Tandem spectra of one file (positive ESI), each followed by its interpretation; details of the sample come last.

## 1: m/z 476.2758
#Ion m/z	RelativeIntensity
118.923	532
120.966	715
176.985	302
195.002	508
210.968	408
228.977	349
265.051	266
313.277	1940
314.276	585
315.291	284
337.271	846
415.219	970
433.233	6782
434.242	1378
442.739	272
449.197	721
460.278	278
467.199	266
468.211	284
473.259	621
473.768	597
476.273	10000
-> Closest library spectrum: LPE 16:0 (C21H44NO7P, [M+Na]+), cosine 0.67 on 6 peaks; too weak to name it. Eluted at 7.6 min.

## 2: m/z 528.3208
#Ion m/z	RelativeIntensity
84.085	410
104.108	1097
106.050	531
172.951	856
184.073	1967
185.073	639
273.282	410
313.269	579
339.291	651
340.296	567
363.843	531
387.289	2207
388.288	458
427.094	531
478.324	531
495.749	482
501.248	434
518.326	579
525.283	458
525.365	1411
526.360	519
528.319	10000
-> By mass alone: 106.050 C3H8NO3+, 104.108 C5H14NO+. Eluted at 7.7 min.

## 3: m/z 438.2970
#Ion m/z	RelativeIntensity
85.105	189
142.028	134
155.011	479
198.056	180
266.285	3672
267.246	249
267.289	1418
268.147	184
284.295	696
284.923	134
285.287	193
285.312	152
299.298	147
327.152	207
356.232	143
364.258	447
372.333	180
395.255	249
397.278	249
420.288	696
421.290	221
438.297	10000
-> A weak lead: LPE O-16:1, C21H44NO6P, [M+H]+. A better scan would help confirm this. Estimated probability 0.54. Eluted at 7.8 min.
Peak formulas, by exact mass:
155.011 = C3H8O5P+
266.285 = C18H36N+
284.295 = C18H38NO+
420.288 = C21H43NO5P+ (H2O lost)
438.297 = C21H45NO6P+ (precursor)

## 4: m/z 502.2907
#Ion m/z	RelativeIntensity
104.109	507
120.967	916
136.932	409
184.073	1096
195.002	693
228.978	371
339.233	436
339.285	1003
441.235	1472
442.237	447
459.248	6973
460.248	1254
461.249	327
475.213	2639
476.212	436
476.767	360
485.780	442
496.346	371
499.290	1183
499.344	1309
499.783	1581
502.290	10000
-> Probably LPE 18:1, C23H46NO7P, as [M+Na]+. Eluted at 7.8 min.

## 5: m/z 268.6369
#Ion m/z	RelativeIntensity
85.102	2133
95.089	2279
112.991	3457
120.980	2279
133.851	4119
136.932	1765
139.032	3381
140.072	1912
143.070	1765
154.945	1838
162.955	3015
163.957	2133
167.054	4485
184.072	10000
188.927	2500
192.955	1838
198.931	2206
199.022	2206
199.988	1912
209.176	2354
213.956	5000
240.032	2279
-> No confident match or formula. Eluted at 7.8 min.

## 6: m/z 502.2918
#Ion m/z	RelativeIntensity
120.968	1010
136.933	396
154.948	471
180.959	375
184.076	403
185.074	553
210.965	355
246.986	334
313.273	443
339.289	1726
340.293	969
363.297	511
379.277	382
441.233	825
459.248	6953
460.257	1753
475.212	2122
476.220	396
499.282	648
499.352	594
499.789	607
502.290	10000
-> Ion C23H46NNaO7P+, likely [M+Na]+ of C23H46NO7P; structure open. Estimated probability 0.96. Eluted at 7.8 min.
Peak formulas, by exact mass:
120.968 = C2H2O4P+
184.076 = C12H10NO+
459.248 = C21H41NaO7P+ (C2H5N lost)

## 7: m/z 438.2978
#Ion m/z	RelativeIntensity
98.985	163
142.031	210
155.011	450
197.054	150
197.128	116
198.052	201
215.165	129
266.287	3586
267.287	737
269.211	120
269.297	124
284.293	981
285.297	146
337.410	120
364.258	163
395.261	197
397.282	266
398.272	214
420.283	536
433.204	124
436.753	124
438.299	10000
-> A weak lead: LPE O-16:1, C21H44NO6P, [M+H]+. A better scan would help confirm this. Estimated probability 0.54. Eluted at 7.8 min.
Peak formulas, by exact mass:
98.985 = H4O4P+
155.011 = C3H8O5P+
266.287 = C18H36N+
438.299 = C21H45NO6P+ (precursor)

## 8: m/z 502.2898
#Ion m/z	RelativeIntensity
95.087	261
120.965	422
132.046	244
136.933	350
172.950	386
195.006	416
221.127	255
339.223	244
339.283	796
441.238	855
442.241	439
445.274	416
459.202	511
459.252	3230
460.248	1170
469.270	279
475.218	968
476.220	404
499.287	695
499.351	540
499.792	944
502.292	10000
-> A weak lead: LPE 18:1, C23H46NO7P, [M+Na]+. Eluted at 7.8 min.

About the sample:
Organism or sample type: Mus musculus
Instrument: maXis
Antibiotics: none
Genotype: Iga knockout
Time: 11 months
Treatment: high-fat diet
Method: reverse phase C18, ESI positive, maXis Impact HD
Health: SI, NASH, obese, no IgA
Strain: C57Bl/6
Material: feces
Extract: ethanol-water (9:1)
Project: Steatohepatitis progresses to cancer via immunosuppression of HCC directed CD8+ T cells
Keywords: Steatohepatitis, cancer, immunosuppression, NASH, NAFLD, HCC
